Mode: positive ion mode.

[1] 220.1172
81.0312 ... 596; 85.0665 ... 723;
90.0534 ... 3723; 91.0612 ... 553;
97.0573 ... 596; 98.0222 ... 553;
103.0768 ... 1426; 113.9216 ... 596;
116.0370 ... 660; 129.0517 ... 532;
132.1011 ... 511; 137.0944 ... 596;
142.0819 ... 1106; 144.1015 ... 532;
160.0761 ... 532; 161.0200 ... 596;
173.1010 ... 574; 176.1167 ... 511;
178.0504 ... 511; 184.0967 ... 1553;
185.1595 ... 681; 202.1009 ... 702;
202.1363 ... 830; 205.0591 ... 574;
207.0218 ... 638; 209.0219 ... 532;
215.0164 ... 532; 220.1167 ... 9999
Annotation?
Best ion formula, uncertain: C9H18NO5+. This scan alone may not settle the call. Elutes at 34 s.

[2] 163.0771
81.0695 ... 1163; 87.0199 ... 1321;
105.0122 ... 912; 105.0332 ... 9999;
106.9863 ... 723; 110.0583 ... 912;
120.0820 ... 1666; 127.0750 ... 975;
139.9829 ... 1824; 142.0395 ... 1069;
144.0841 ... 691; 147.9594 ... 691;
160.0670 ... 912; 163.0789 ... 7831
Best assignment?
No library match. Formula: undetermined. Elutes at 35 s.

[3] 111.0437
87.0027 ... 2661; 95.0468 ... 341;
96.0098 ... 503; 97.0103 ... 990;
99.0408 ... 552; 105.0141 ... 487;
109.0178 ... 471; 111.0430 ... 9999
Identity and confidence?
Best ion formula, uncertain: C6H7O2+. This scan alone may not settle the call. Elutes at 38 s.

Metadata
Species: Homo sapiens
Acquired on: maXis
Material: feces
Study: Danone fermentation study
